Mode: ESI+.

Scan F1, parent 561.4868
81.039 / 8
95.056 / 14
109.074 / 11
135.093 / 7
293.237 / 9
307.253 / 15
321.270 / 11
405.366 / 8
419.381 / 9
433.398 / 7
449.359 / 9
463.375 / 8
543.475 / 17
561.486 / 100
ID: Mass differences fit H2O to 543.475. Formula: undetermined. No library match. Retention time: 318 s.

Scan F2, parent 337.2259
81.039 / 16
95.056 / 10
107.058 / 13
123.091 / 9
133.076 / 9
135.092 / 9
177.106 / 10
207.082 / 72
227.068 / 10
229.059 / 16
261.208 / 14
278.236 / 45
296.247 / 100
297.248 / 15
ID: By mass alone: 135.092 C8H11N2+, 133.076 C8H9N2+, 123.091 C7H11N2+. Formula: undetermined. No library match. Retention time: 321 s.

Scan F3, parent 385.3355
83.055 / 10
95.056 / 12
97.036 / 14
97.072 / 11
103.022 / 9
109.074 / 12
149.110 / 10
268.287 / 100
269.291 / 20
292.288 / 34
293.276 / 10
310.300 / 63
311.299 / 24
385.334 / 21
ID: Formula: undetermined. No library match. Retention time: 327 s.

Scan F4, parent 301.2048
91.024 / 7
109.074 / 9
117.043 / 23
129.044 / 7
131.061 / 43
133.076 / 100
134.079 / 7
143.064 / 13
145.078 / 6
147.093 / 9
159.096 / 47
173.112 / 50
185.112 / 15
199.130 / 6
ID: Formula: undetermined. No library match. Retention time: 328 s.

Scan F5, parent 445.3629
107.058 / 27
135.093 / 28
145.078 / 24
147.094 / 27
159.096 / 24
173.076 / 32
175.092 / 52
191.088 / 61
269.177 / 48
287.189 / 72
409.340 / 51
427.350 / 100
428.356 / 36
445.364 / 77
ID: Mass differences fit 2 H2O to 409.340. Formula: undetermined. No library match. Retention time: 331 s.

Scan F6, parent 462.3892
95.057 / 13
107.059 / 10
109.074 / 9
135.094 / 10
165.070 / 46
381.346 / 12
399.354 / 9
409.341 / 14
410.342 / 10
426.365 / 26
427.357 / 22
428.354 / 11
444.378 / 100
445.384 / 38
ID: Mass differences fit H2O to 444.378. By mass alone: 165.070 C13H9+. Formula: undetermined. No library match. Retention time: 333 s.

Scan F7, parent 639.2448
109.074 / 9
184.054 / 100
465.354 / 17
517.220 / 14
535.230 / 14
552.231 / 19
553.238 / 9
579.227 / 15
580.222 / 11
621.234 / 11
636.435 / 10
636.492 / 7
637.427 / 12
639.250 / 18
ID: Best ion formula, uncertain: C35H35N4O8+. A better scan would help confirm this. Much of the strong signal is not assigned to this ion. Retention time: 336 s.

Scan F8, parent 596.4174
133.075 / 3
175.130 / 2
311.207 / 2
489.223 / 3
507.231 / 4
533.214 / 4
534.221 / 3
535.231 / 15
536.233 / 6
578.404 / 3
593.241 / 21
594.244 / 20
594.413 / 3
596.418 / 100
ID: Mass differences fit H2O to 578.404. Formula: undetermined. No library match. Retention time: 341 s.

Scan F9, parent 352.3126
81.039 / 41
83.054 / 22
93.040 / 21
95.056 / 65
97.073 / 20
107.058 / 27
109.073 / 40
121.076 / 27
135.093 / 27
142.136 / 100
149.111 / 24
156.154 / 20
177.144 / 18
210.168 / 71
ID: By mass alone: 121.076 C7H9N2+. Formula: undetermined. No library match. Retention time: 344 s.

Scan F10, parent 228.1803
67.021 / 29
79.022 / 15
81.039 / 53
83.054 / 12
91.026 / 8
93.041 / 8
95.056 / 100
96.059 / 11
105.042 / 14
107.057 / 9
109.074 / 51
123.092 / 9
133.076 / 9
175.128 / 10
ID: By mass alone: 123.092 C7H11N2+. Formula: undetermined. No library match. Retention time: 344 s.

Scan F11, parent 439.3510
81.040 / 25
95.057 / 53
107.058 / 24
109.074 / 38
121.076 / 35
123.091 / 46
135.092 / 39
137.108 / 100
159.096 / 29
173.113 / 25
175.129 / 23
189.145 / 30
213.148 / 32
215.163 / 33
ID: By mass alone: 121.076 C7H9N2+. Formula: undetermined. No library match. Retention time: 350 s.

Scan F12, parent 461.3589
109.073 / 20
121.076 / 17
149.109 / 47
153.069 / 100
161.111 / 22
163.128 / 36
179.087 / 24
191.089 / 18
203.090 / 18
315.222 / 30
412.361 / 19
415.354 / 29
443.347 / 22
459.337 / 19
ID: Mass differences fit H2O to 443.347. By mass alone: 121.076 C7H9N2+. Formula: undetermined. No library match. Retention time: 355 s.

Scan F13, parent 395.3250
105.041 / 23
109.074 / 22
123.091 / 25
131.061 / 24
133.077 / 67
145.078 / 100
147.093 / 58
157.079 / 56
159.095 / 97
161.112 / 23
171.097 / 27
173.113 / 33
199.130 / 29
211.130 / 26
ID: By mass alone: 131.061 C8H7N2+. Formula: undetermined. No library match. Retention time: 356 s.

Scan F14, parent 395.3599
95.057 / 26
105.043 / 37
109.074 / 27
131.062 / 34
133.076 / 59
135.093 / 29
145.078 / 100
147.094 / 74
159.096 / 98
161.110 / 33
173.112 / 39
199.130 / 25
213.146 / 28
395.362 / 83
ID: By mass alone: 133.076 C8H9N2+. Formula: undetermined. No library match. Retention time: 358 s.

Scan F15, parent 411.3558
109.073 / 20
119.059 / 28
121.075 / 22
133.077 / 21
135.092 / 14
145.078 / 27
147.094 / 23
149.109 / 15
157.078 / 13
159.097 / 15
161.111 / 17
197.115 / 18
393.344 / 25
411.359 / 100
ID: Mass differences fit H2O to 393.344. Formula: undetermined. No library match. Retention time: 362 s.

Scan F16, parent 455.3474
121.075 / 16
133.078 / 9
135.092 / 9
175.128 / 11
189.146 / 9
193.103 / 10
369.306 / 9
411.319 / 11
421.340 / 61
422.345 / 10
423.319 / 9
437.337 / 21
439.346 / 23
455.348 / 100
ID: Mass differences fit H2O to 437.337, CH4O to 423.319. By mass alone: 135.092 C8H11N2+. Formula: undetermined. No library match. Retention time: 364 s.

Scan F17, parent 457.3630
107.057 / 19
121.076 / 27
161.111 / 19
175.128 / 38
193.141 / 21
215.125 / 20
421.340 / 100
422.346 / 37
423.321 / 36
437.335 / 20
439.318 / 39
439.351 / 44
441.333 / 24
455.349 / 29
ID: Mass differences fit H2O to 439.351, 2 H2O to 421.340. By mass alone: 121.076 C7H9N2+. Formula: undetermined. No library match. Retention time: 365 s.

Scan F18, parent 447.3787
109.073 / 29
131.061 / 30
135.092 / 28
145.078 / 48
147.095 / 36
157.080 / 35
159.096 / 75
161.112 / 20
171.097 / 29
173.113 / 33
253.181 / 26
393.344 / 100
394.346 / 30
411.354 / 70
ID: Formula: undetermined. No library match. Retention time: 370 s.

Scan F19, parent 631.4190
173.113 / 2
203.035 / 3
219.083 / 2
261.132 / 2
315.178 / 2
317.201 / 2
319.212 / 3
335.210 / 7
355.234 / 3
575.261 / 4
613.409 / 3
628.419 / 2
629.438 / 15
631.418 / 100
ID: Best ion formula, uncertain: C35H60NaO8+. A better scan would help confirm this. Retention time: 372 s.

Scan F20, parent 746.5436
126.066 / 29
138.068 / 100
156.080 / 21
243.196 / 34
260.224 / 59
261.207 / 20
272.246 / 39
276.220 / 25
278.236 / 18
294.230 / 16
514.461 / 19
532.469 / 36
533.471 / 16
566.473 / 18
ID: By mass alone: 156.080 C11H10N+, 126.066 C5H8N3O+. Formula: undetermined. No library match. Retention time: 375 s.

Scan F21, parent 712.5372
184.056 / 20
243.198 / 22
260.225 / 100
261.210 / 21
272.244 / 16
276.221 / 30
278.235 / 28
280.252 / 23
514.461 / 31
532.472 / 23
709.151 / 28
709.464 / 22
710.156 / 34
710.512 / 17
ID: Best ion formula, uncertain: C40H74NO9+. A better scan would help confirm this. Much of the strong signal is not assigned to this ion. Retention time: 380 s.

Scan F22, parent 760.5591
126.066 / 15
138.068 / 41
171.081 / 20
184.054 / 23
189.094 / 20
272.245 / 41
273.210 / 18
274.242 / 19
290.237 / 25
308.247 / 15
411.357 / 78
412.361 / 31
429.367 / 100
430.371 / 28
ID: By mass alone: 126.066 C5H8N3O+. Formula: undetermined. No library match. Retention time: 383 s.

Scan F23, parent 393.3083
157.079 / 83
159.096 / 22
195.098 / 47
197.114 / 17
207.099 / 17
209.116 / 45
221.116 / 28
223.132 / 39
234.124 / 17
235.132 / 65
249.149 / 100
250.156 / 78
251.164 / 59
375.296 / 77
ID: Mass differences fit H2O to 375.296. Formula: undetermined. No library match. Retention time: 388 s.

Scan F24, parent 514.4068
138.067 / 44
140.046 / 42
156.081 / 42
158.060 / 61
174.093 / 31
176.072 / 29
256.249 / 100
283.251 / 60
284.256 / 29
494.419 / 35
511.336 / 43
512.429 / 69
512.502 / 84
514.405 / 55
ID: By mass alone: 156.081 C11H10N+. Formula: undetermined. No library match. Retention time: 391 s.

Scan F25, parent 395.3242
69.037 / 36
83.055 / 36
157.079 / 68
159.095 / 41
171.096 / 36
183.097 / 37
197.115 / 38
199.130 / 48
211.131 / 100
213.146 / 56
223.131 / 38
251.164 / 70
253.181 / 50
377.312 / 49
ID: Mass differences fit H2O to 377.312. Formula: undetermined. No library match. Retention time: 393 s.

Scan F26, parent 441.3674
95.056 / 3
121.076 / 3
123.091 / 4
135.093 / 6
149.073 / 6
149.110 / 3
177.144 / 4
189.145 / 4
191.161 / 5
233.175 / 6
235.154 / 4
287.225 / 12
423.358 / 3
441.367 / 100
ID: By mass alone: 121.076 C7H9N2+. Formula: undetermined. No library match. Retention time: 393 s.

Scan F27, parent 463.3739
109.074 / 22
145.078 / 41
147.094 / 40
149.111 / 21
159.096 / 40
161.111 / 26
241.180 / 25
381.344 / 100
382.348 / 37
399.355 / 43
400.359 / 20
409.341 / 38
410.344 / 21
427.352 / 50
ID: Mass differences fit 2 H2O to 427.352, 3 H2O to 409.341. Formula: undetermined. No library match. Retention time: 397 s.

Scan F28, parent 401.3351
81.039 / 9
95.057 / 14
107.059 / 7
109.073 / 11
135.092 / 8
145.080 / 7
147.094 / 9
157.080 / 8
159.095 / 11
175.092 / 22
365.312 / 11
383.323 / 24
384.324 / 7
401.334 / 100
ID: Mass differences fit H2O to 383.323. By mass alone: 135.092 C8H11N2+. Formula: undetermined. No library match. Retention time: 399 s.

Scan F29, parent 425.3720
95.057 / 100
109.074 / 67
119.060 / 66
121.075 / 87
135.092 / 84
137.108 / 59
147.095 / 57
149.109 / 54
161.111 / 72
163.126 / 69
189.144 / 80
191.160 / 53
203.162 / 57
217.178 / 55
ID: By mass alone: 135.092 C8H11N2+, 119.060 C7H7N2+. Formula: undetermined. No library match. Retention time: 400 s.

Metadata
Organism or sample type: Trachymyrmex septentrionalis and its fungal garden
Mass spectrometer: impact HD
Chamber: top
Latitude and longitude as deposited: 34.69 N, 78.62 W
Extract: dichloromethane:methanol 2:1
Material: fungus garden
Title: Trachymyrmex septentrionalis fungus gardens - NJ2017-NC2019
